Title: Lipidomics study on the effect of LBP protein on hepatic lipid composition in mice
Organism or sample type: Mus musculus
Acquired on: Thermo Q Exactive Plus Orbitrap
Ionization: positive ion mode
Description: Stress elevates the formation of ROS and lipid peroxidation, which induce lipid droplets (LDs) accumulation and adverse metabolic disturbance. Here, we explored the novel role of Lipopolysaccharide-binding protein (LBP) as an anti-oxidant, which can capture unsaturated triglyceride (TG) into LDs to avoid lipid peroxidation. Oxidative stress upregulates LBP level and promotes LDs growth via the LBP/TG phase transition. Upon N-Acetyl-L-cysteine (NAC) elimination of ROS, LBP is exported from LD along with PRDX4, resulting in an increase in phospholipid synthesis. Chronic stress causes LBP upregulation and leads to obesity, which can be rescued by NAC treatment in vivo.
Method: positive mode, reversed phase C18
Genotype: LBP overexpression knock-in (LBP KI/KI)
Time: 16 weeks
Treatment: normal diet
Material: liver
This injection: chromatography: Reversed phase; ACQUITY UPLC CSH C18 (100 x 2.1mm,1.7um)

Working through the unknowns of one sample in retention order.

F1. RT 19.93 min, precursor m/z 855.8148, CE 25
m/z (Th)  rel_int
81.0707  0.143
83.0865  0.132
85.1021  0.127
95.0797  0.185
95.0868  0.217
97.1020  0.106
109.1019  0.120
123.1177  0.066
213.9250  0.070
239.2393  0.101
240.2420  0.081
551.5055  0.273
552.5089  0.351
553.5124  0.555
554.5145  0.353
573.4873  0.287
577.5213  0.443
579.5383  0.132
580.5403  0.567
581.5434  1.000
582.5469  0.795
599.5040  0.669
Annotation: Ion formula C52H107N2O6+; adduct and structure open. Another ion of the same compound would help confirm this. The spectrum may be mixed.

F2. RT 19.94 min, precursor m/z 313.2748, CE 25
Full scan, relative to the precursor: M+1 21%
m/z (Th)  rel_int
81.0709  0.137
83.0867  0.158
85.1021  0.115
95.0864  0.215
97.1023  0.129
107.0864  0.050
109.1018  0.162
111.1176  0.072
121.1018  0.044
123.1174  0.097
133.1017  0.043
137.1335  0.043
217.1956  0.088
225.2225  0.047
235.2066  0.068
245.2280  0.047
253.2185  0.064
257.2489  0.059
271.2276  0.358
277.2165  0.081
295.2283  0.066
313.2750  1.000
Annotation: Ion formula C19H37O3+; adduct and structure open.
Peaks: 81.0709 = C6H9+; 83.0867 = C6H11+; 85.1021 = C6H13+; 95.0864 = C7H11+; 97.1023 = C7H13+; 107.0864 = C8H11+; 109.1018 = C8H13+; 111.1176 = C8H15+; 121.1018 = C9H13+ (loss of C10H24O3); 123.1174 = C9H15+ (loss of C10H22O3); 133.1017 = C10H13+ (loss of C9H24O3); 137.1335 = C10H17+ (loss of C9H20O3); 225.2225 = C15H29O+ (loss of C4H8O2); 245.2280 = C18H29+ (loss of CH8O3); 253.2185 = C16H29O2+ (loss of C3H8O); 257.2489 = C16H33O2+ (loss of C3H4O); 313.2750 = C19H37O3+ (precursor)

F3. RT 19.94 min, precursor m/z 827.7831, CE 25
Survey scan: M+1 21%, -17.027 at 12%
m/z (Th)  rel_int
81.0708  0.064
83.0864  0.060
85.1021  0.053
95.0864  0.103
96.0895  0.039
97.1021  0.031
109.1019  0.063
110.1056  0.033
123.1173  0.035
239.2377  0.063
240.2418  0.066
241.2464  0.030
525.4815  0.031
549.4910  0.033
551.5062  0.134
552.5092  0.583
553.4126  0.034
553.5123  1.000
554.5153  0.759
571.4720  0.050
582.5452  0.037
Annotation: Low-mass fragments fit 109.1019 C8H13+, 95.0864 C7H11+, 85.1021 C6H13+, 83.0864 C6H11+, 81.0708 C6H9+.

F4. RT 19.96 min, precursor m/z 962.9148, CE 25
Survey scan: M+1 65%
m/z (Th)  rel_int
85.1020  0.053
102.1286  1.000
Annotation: Best ion formula, uncertain: C61H120NO6+.
Peaks: 85.1020 = C6H13+

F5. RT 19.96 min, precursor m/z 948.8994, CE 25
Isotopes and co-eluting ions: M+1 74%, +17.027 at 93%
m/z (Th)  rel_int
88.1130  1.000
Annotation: Best ion formula, uncertain: C60H118NO6+. Likely class: Glycerolipids.

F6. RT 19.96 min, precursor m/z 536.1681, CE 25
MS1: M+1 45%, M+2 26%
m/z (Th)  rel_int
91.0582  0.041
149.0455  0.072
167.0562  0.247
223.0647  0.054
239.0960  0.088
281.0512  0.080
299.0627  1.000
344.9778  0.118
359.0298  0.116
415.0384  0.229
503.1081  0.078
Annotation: Likely siloxane background ion.

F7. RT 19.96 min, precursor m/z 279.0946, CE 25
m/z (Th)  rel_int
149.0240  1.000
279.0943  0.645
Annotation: Best ion formula, uncertain: C18H16OP+. This scan alone may not settle the call. Some main peaks are unassigned, so the spectrum may be mixed. The spectrum may be mixed.

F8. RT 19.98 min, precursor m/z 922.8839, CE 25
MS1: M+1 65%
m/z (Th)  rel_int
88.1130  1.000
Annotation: Best ion formula, uncertain: C58H116NO6+. Likely class: Glycerolipids.

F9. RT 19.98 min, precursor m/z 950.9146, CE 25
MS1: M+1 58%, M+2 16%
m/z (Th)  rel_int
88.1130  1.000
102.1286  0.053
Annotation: Best ion formula, uncertain: C60H120NO6+.

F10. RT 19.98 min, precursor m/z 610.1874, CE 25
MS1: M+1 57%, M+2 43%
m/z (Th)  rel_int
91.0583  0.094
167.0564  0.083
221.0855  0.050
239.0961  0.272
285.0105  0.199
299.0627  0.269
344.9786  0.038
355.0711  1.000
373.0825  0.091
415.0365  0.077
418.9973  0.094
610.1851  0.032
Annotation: Likely siloxane background ion.

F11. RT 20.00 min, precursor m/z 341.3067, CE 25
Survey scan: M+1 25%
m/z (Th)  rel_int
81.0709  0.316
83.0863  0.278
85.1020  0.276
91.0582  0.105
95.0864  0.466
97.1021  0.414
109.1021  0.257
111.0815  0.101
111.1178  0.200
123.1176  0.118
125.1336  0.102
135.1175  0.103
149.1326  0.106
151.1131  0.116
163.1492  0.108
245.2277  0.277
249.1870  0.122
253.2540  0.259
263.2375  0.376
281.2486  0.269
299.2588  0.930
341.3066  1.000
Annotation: Ion formula C21H41O3+; adduct and structure open. Possibly formed in the source.
Peaks: 81.0709 = C6H9+; 83.0863 = C6H11+; 85.1020 = C6H13+; 95.0864 = C7H11+; 97.1021 = C7H13+; 109.1021 = C8H13+; 111.0815 = C7H11O+; 111.1178 = C8H15+; 123.1176 = C9H15+; 125.1336 = C9H17+; 135.1175 = C10H15+; 151.1131 = C10H15O+ (loss of C11H26O2); 163.1492 = C12H19+ (loss of C9H22O3); 245.2277 = C18H29+ (loss of C3H12O3); 253.2540 = C17H33O+ (loss of C4H8O2); 341.3066 = C21H41O3+ (precursor)

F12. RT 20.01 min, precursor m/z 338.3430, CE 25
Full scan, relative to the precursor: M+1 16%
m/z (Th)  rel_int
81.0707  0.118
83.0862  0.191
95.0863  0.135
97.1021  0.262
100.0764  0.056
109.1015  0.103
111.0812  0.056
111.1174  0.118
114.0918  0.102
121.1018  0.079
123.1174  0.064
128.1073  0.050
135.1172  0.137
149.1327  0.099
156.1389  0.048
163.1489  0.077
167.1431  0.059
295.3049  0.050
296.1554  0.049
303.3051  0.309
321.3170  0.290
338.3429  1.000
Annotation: Ion formula C22H44NO+; adduct and structure open.
Peaks: 81.0707 = C6H9+; 83.0862 = C6H11+; 95.0863 = C7H11+; 97.1021 = C7H13+; 100.0764 = C5H10NO+; 109.1015 = C8H13+; 111.0812 = C7H11O+; 111.1174 = C8H15+; 114.0918 = C6H12NO+; 121.1018 = C9H13+; 123.1174 = C9H15+; 128.1073 = C7H14NO+; 135.1172 = C10H15+; 156.1389 = C9H18NO+ (loss of C13H26); 163.1489 = C12H19+ (loss of C10H25NO); 321.3170 = C22H41O+ (loss of NH3); 338.3429 = C22H44NO+ (precursor)

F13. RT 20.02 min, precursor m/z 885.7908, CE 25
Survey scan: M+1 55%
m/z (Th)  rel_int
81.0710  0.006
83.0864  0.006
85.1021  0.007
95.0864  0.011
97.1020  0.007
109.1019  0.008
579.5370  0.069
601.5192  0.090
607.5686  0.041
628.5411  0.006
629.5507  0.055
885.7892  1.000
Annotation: Low-mass fragments fit 109.1019 C8H13+, 97.1020 C7H13+, 95.0864 C7H11+, 85.1021 C6H13+, 83.0864 C6H11+, 81.0710 C6H9+.

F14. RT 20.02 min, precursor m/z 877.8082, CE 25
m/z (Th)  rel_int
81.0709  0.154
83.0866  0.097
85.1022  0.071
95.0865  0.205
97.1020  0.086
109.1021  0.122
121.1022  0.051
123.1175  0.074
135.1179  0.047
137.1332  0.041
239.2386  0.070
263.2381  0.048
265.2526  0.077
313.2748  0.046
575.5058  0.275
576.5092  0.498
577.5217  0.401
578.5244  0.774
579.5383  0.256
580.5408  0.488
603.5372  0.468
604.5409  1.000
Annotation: Ion formula C55H106NO6+; adduct and structure open. What was isolated is the M+1 isotope of that ion.

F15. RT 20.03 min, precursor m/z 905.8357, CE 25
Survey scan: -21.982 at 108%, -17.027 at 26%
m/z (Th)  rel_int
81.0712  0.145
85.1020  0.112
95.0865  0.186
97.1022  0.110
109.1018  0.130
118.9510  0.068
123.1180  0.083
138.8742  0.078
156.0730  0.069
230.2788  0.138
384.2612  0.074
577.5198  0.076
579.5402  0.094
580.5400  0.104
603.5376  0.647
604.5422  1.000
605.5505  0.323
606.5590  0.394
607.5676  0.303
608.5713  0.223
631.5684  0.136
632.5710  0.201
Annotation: Best ion formula, uncertain: C57H110NO6+. What was isolated is the M+1 isotope of that ion.

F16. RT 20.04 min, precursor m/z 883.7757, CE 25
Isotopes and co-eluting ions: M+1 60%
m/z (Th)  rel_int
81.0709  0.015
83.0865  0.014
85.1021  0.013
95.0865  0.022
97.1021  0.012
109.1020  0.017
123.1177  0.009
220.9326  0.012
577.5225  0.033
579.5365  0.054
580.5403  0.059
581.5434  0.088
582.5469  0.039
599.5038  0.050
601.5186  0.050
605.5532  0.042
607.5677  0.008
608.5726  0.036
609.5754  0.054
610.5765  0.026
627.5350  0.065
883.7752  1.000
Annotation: Best ion formula, uncertain: C55H104NaO6+.

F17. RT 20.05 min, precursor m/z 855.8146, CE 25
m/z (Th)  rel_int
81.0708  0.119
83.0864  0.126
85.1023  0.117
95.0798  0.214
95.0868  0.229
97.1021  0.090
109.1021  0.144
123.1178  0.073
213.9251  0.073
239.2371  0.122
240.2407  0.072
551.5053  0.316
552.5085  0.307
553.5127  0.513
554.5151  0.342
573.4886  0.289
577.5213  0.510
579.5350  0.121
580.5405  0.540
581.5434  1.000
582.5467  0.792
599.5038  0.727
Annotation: Best ion formula, uncertain: C52H107N2O6+. Another ion of the same compound would help confirm this. The spectrum may be mixed.

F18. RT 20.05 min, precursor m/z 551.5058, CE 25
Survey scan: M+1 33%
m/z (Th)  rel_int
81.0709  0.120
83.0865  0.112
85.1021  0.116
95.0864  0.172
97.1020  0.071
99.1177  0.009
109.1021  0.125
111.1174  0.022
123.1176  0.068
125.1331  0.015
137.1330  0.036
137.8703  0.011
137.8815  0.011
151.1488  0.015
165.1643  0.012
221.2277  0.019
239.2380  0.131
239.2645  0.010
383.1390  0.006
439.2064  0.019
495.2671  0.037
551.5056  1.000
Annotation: Best ion formula, uncertain: C35H67O4+.
Peaks: 81.0709 = C6H9+; 83.0865 = C6H11+; 85.1021 = C6H13+; 95.0864 = C7H11+; 97.1020 = C7H13+; 99.1177 = C7H15+; 109.1021 = C8H13+; 111.1174 = C8H15+; 123.1176 = C9H15+; 125.1331 = C9H17+; 137.1330 = C10H17+; 151.1488 = C11H19+; 165.1643 = C12H21+; 221.2277 = C16H29+; 239.2380 = C16H31O+; 551.5056 = C35H67O4+ (precursor)

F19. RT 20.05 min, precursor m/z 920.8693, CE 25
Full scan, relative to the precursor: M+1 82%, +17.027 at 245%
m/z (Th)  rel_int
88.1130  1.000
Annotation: Best ion formula, uncertain: C58H114NO6+. Likely class: Glycerolipids. This scan alone may not settle the call.

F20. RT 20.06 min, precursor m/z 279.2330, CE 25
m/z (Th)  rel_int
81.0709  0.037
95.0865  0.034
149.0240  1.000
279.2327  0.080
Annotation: Ion formula C18H31O2+; adduct and structure open. This scan alone may not settle the call. Some main peaks are unassigned, so the spectrum may be mixed. The spectrum may be mixed.

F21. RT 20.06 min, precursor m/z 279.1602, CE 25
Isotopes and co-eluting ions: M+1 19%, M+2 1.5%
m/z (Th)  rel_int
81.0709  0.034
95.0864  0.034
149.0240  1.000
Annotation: Ion C16H23O4+, likely [M+H]+ of C16H22O4; structure open. Likely class: Benzene and substituted derivatives.
Candidates for C16H22O4 [M+H]+, with the chance of each: 0.30 Dibutyl phthalate, CCCCOC(=O)c1ccccc1C(=O)OCCCC; 0.07 Diisobutyl phthalate, CC(C)COC(=O)c1ccccc1C(=O)OCC(C)C; 0.05 MEHP, CCCCC(CC)COC(=O)c1ccccc1C(=O)O; 0.58 not listed
Peaks: 149.0240 = C8H5O3+ (loss of C8H18O)

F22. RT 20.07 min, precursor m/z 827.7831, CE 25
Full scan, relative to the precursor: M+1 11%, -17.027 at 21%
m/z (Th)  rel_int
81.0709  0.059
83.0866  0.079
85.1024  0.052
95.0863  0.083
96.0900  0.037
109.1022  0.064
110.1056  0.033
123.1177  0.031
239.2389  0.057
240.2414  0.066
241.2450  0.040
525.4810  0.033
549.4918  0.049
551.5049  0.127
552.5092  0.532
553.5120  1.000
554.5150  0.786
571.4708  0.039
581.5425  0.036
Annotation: Low-mass fragments fit 109.1022 C8H13+, 95.0863 C7H11+, 85.1024 C6H13+, 83.0866 C6H11+, 81.0709 C6H9+.
